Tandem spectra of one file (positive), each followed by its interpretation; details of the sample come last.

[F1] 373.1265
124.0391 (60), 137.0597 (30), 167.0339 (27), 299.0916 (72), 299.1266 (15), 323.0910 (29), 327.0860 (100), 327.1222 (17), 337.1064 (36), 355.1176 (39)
Best ion formula, uncertain: C20H21O7+. It comes off at 502 s.
Fragment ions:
  355.1176 C20H19O6+ (loss of H2O)
  337.1064 C20H17O5+ (loss of 2 H2O)
  327.1222 C19H19O5+ (loss of CH2O2)
  327.0860 C18H15O6+ (loss of C2H6O)
  323.0910 C19H15O5+ (loss of CH6O2)
  299.1266 C18H19O4+ (loss of C2H2O3)
  299.0916 C17H15O5+ (loss of C3H6O2)
  167.0339 C8H7O4+
  137.0597 C8H9O2+

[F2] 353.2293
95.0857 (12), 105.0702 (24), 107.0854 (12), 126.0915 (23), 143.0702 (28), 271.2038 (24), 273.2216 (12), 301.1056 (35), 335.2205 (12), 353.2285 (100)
Losses from the precursor: H2O to 335.2205. Small ions: 143.0702 C7H11O3+, 126.0915 C7H12NO+, 107.0854 C8H11+, 105.0702 C8H9+, 95.0857 C7H11+. No formula scored well. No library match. It comes off at 503 s.

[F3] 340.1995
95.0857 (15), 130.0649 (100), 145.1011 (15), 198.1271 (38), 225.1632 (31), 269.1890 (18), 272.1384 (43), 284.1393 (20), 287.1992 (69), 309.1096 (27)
C20H26N3O2+; most likely C20H25N3O2 as [M+H]+. No structure assigned. It comes off at 505 s.
Fragment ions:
  287.1992 C17H25N3O+•
  284.1393 C16H18N3O2+ (loss of C4H8)
  272.1384 C15H18N3O2+ (loss of C5H8)
  269.1890 C19H25O+ (loss of CHN3O)
  225.1632 C17H21+
  198.1271 C14H16N+
  145.1011 C11H13+
  130.0649 C9H8N+
  95.0857 C7H11+

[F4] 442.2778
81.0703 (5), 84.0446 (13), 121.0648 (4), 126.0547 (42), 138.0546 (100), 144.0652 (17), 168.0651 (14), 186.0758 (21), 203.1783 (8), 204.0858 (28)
C23H40NO7+; most likely C23H39NO7 as [M+H]+. No structure assigned. It comes off at 505 s.
Fragment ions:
  204.0858 C8H14NO5+
  203.1783 C15H23+
  186.0758 C8H12NO4+
  168.0651 C8H10NO3+
  144.0652 C6H10NO3+
  138.0546 C7H8NO2+
  126.0547 C6H8NO2+
  121.0648 C8H9O+
  84.0446 C4H6NO+
  81.0703 C6H9+

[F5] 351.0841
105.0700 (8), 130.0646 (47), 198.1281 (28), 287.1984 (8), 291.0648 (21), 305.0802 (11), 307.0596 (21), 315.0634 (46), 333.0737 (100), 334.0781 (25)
Losses from the precursor: H2O to 333.0737, 2 H2O to 315.0634, CH2O2 to 305.0802, C2H4O2 to 291.0648. Tentative formulas, best first: C12H19N2O8S+ 0.51. If right, neutral C12H18N2O8S, [M+H]+. Assuming C12H19N2O8S+: main product ions: 333.0737 C12H17N2O7S+, 315.0634 C12H15N2O6S+, 307.0596 C10H15N2O7S+, 305.0802 C11H17N2O6S+, 291.0648 C10H15N2O6S+, 130.0646 C9H8N+, 105.0700 C8H9+. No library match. It comes off at 524 s.

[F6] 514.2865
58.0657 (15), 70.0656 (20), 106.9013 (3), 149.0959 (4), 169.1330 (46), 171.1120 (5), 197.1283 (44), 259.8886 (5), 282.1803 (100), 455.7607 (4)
Tentatively the lipid LPC 16:2 (C24H46NO7P, [M+Na]+). Another ion of the same compound would help confirm this. It comes off at 524 s.
Fragment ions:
  70.0656 C4H8N+
  58.0657 C3H8N+

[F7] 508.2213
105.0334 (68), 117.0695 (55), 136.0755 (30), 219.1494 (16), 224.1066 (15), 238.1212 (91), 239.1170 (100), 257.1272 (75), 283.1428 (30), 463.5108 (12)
[M+H]+ of C31H29N3O4; a weak lead is O=C(NC(COC(=O)C(Cc1ccccc1)NC(=O)c1ccncc1)Cc1ccccc1)c1ccccc1 or something close to it. Class: Carboxylic acids and derivatives. It comes off at 534 s.
Fragment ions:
  283.1428 C17H19N2O2+
  257.1272 C15H17N2O2+
  239.1170 C15H15N2O+
  238.1212 C16H16NO+
  224.1066 C15H14NO+
  219.1494 C13H19N2O+
  136.0755 C8H10NO+
  117.0695 C9H9+
  105.0334 C7H5O+
Chance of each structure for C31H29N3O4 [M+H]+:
  O=C(NC(COC(=O)C(Cc1ccccc1)NC(=O)c1cccnc1)Cc1ccccc1)c1ccccc1 (0.23)
  O=C(NC(COC(=O)C(Cc1ccccc1)NC(=O)c1ccccc1)Cc1ccccc1)c1cccnc1 (in silico) (0.06)
  O=C(NC(COC(=O)C(Cc1ccccc1)NC(=O)c1ccncc1)Cc1ccccc1)c1ccccc1 (0.04)
  something else (0.67)

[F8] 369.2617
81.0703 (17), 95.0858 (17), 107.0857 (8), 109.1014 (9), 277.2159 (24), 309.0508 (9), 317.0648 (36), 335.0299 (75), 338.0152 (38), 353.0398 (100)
Best ion formula, uncertain: C21H37O5+. Much of the strong signal is not assigned to this ion. It comes off at 536 s.

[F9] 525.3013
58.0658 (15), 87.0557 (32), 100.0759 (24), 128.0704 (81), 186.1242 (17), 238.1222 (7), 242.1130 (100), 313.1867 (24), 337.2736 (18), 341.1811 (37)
Best ion formula, uncertain: C24H41N6O7+. It comes off at 540 s.
Fragment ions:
  341.1811 C15H25N4O5+
  313.1867 C14H25N4O4+
  242.1130 C10H16N3O4+
  238.1222 C16H16NO+
  186.1242 C8H16N3O2+
  128.0704 C6H10NO2+
  100.0759 C5H10NO+
  87.0557 C3H7N2O+
  58.0658 C3H8N+

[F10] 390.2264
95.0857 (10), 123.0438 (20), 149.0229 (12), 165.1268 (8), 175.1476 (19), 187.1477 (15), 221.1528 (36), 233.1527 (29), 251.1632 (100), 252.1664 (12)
C22H32NO5+; most likely C22H28O5 as [M+NH4]+. No structure assigned. It comes off at 544 s.
Fragment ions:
  251.1632 C15H23O3+
  233.1527 C15H21O2+
  221.1528 C14H21O2+
  187.1477 C14H19+
  175.1476 C13H19+
  165.1268 C11H17O+
  149.0229 C8H5O3+
  123.0438 C7H7O2+
  95.0857 C7H11+

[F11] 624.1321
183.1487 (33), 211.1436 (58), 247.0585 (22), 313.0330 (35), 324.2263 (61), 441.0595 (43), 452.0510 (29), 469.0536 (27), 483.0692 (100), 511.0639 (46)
Tentatively Xanthoepocin 130120, COC12OC1(C13OC1(OC)C(=O)c1cc4cc(C)oc(=O)c4c(O)c1C3O)C(O)c1c(cc3cc(C)oc(=O)c3c1O)C2=O (C30H22O14, [M+NH4]+). Class: Naphthopyrans. It comes off at 546 s.
Fragment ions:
  511.0639 C28H15O10+
  483.0692 C27H15O9+
  441.0595 C25H13O8+
  313.0330 C16H9O7+
  247.0585 C13H11O5+
Chance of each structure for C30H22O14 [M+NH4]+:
  Xanthoepocin 130120, COC12OC1(C13OC1(OC)C(=O)c1cc4cc(C)oc(=O)c4c(O)c1C3O)C(O)c1c(cc3cc(C)oc(=O)c3c1O)C2=O (0.66)
  something else (0.34)

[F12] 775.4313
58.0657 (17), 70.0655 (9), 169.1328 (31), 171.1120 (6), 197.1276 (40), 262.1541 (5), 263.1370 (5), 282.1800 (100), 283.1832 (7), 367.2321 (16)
Best ion formula, uncertain: C37H59N8O10+. It comes off at 549 s.
Fragment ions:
  282.1800 C14H24N3O3+
  263.1370 C10H15N8O+
  262.1541 C14H20N3O2+
  197.1276 C10H17N2O2+
  171.1120 C8H15N2O2+
  169.1328 C9H17N2O+
  70.0655 C4H8N+
  58.0657 C3H8N+

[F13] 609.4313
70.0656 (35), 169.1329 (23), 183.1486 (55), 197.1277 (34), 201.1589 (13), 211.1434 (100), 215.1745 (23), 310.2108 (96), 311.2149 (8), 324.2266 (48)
C31H57N6O6+; most likely C31H56N6O6 as [M+H]+. No structure assigned. It comes off at 551 s.
Fragment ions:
  215.1745 C11H23N2O2+
  211.1434 C11H19N2O2+
  201.1589 C10H21N2O2+
  197.1277 C10H17N2O2+
  183.1486 C10H19N2O+
  169.1329 C9H17N2O+
  70.0656 C4H8N+
Chance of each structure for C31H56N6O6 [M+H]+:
  CCC(C)C(NC(=O)C1CCCN1)C(=O)NC(CC(C)C)C(=O)NC(C)(C)C(=O)N1CCCC1C(=O)NC(CO)C(C)C (0.12)
  something else (0.88)

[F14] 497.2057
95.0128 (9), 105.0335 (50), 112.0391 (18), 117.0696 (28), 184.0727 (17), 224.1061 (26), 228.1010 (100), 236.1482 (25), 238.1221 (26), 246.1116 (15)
[M+H]+ of C30H28N2O5; a weak lead is O=C(NC(COC(=O)C(Cc1ccccc1)NC(=O)c1ccco1)Cc1ccccc1)c1ccccc1 or something close to it. Class: Carboxylic acids and derivatives. It comes off at 553 s.
Fragment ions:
  246.1116 C14H16NO3+
  238.1221 C16H16NO+
  228.1010 C14H14NO2+
  224.1061 C15H14NO+
  184.0727 C9H12O4+•
  117.0696 C9H9+
  112.0391 C5H6NO2+
  105.0335 C7H5O+
  95.0128 C5H3O2+
Chance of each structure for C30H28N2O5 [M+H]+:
  O=C(NC(COC(=O)C(Cc1ccccc1)NC(=O)c1ccco1)Cc1ccccc1)c1ccccc1 (0.15)
  O=C(NC(Cc1ccccc1)C(=O)OCC(Cc1ccccc1)NC(=O)c1ccco1)c1ccccc1 (in silico) (0.05)
  something else (0.80)

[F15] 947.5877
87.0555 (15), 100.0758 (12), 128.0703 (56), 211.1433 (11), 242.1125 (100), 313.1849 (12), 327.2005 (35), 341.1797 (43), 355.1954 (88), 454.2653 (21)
Small ions: 100.0758 C5H10NO+, 87.0555 C3H7N2O+. No formula scored well. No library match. It comes off at 555 s.

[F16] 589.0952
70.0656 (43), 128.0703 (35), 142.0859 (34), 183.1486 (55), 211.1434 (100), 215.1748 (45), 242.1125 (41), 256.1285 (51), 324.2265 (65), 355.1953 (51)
Small ions: 70.0656 C4H8N+. No formula scored well. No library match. It comes off at 557 s.

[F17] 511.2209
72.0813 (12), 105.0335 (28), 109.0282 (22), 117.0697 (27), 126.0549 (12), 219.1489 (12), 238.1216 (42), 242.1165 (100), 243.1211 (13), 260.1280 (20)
Best ion formula, uncertain: C31H31N2O5+. It comes off at 560 s.
Fragment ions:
  260.1280 C15H18NO3+
  242.1165 C15H16NO2+
  238.1216 C16H16NO+
  219.1489 C13H19N2O+
  126.0549 C6H8NO2+
  117.0697 C9H9+
  109.0282 C6H5O2+
  105.0335 C7H5O+
  72.0813 C4H10N+
Chance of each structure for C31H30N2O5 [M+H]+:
  CC(=CC(=O)c1ccccc1)NC(Cc1ccc(OCCc2nc(-c3ccccc3)oc2C)cc1)C(=O)O (0.10)
  something else (0.90)

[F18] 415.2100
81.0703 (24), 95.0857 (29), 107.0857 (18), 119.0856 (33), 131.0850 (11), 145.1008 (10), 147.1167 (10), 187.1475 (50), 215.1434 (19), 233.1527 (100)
C24H31O6+; most likely C24H30O6 as [M+H]+. No structure assigned. It comes off at 565 s.
Fragment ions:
  233.1527 C15H21O2+
  215.1434 C15H19O+
  187.1475 C14H19+
  147.1167 C11H15+
  145.1008 C11H13+
  131.0850 C10H11+
  119.0856 C9H11+
  107.0857 C8H11+
  95.0857 C7H11+
  81.0703 C6H9+
Chance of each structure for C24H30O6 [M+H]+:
  CC(=O)OCC1(C)CCCC2(C)C3COC(=O)C3CC(OC(=O)c3ccccc3)C12 (0.16)
  C=CC1(C(=O)O)CC(OC(=O)c2ccccc2)C(C(C)C)C(OC(C)=O)C1C(=C)C (0.05)
  something else (0.79)

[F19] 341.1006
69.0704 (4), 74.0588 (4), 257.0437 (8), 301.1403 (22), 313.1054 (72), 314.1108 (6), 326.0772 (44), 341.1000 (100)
Best ion formula, uncertain: C19H17O6+. It comes off at 566 s.
Fragment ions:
  341.1000 precursor
  326.0772 C18H14O6+•
  313.1054 C18H17O5+ (loss of CO)
  257.0437 C14H9O5+ (loss of C5H8O)
  69.0704 C5H9+

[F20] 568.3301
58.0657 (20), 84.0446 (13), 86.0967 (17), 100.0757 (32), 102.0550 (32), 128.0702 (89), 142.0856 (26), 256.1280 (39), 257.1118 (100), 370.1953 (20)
Small ions: 102.0550 C4H8NO2+, 100.0757 C5H10NO+, 86.0967 C5H12N+, 84.0446 C4H6NO+, 58.0657 C3H8N+. No formula scored well. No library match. It comes off at 584 s.

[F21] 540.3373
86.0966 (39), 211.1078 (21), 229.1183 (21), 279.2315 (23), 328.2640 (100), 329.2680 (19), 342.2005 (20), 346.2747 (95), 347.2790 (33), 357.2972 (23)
Small ions: 86.0966 C5H12N+. No formula scored well. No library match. It comes off at 586 s.

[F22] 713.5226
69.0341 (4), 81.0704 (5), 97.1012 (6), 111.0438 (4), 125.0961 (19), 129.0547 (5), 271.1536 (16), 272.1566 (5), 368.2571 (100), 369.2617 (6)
Small ions: 129.0547 C6H9O3+, 125.0961 C8H13O+, 97.1012 C7H13+, 81.0704 C6H9+. No formula scored well. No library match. It comes off at 587 s.

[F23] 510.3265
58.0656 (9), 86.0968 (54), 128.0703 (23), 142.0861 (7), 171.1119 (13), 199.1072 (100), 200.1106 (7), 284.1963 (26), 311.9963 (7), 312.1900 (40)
C25H44N5O6+; most likely C25H43N5O6 as [M+H]+. No structure assigned. It comes off at 600 s.
Fragment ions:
  312.1900 C15H26N3O4+
  284.1963 C14H26N3O3+
  199.1072 C9H15N2O3+
  171.1119 C8H15N2O2+
  142.0861 C7H12NO2+
  128.0703 C6H10NO2+
  86.0968 C5H12N+
  58.0656 C3H8N+

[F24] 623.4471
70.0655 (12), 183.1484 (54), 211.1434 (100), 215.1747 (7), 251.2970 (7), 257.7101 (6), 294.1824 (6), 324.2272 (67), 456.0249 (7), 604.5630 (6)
[M+H]+ of C32H58N6O6; a weak lead is CCC(C)C(NC(=O)C1CCCN1)C(=O)NC(CC(C)C)C(=O)NC(C)(C)C(=O)N1CCCC1C(=O)NC(CO)CC(C)C or something close to it. Class: Polypeptides. It comes off at 607 s.
Fragment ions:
  324.2272 C17H30N3O3+
  215.1747 C11H23N2O2+
  211.1434 C11H19N2O2+
  183.1484 C10H19N2O+
  70.0655 C4H8N+
Chance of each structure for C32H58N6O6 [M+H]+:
  CCC(C)C(NC(=O)C1CCCN1)C(=O)NC(CC(C)C)C(=O)NC(C)(C)C(=O)N1CCCC1C(=O)NC(CO)CC(C)C (0.16)
  CC(C)CC(CO)NC(=O)C1CCCN1C(=O)C(C)(C)NC(=O)C(CC(C)C)NC(=O)C1CCCN1C(=O)C(N)CC(C)C (in silico) (0.03)
  something else (0.81)

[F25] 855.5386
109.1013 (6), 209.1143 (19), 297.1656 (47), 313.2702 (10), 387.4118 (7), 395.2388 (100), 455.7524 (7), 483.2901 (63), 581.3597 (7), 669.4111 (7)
C44H80NaO14+; most likely C44H80O14 as [M+Na]+. No structure assigned. Another ion of the same compound would help confirm this. It comes off at 682 s.
Fragment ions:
  483.2901 C24H44NaO8+
  395.2388 C20H36NaO6+
  297.1656 C14H26NaO5+
  209.1143 C10H18NaO3+
  109.1013 C8H13+

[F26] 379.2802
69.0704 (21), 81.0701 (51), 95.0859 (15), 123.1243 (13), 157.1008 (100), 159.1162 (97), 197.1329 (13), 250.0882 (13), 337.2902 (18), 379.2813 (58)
Small ions: 159.1162 C12H15+, 157.1008 C12H13+, 95.0859 C7H11+, 81.0701 C6H9+, 69.0704 C5H9+. Tentative formulas, best first: C21H40NaO4+ 0.12. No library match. It comes off at 697 s.

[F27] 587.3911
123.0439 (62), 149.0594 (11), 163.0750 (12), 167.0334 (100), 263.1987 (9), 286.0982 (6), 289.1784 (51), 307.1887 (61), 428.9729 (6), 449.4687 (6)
[M+H]+ of C35H54O7; a weak lead is Integracin B, CCCC(O)CCCCCCCc1cc(O)cc(O)c1C(=O)OC(CCC)CCCCCCCc1cc(O)cc(O)c1 or something close to it. Class: Benzene and substituted derivatives. It comes off at 699 s.
Fragment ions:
  307.1887 C18H27O4+
  289.1784 C18H25O3+
  263.1987 C17H27O2+
  167.0334 C8H7O4+
  163.0750 C10H11O2+
  149.0594 C9H9O2+
  123.0439 C7H7O2+
Chance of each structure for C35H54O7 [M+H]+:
  Integracin B, CCCC(O)CCCCCCCc1cc(O)cc(O)c1C(=O)OC(CCC)CCCCCCCc1cc(O)cc(O)c1 (0.57)
  something else (0.43)

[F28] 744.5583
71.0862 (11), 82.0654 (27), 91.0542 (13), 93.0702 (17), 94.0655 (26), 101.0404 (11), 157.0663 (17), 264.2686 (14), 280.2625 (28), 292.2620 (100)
Tentatively the lipid HexCer 35:2;O4 (C41H77NO10, [M+H]+). It comes off at 747 s.
Fragment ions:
  292.2620 C19H34NO+
  280.2625 C18H34NO+
  264.2686 C18H34N+
  94.0655 C6H8N+
  93.0702 C7H9+
  91.0542 C7H7+
  82.0654 C5H8N+
  71.0862 C5H11+

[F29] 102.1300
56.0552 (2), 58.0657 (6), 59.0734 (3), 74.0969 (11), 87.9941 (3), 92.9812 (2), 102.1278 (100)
C6H16N+; most likely C6H15N as [M+H]+. No structure assigned. Class: Organonitrogen compounds. It comes off at 764 s.
Fragment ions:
  102.1278 precursor
  74.0969 C4H12N+ (loss of C2H4)
  58.0657 C3H8N+ (loss of C3H8)
Chance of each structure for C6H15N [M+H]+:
  Triethylamine, CCN(CC)CC (0.32)
  hexylamine, CCCCCCN (0.23)
  something else (0.45)

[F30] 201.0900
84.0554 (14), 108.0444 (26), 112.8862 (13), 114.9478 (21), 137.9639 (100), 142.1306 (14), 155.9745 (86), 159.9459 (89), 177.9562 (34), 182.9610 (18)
Small ions: 84.0554 C3H6N3+. No formula scored well. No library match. It comes off at 846 s.

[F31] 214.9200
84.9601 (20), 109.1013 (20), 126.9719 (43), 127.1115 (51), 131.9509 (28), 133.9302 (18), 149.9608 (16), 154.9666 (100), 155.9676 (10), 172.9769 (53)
Likely inorganic or metal-containing ion. It comes off at 856 s.

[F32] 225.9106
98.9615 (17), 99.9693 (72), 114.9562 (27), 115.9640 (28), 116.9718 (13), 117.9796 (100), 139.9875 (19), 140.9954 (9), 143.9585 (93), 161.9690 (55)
Likely inorganic or metal-containing ion. It comes off at 856 s.

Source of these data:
The study covers: Bacteria, Fungi
Mass spectrometer: Q Exactive Plus
This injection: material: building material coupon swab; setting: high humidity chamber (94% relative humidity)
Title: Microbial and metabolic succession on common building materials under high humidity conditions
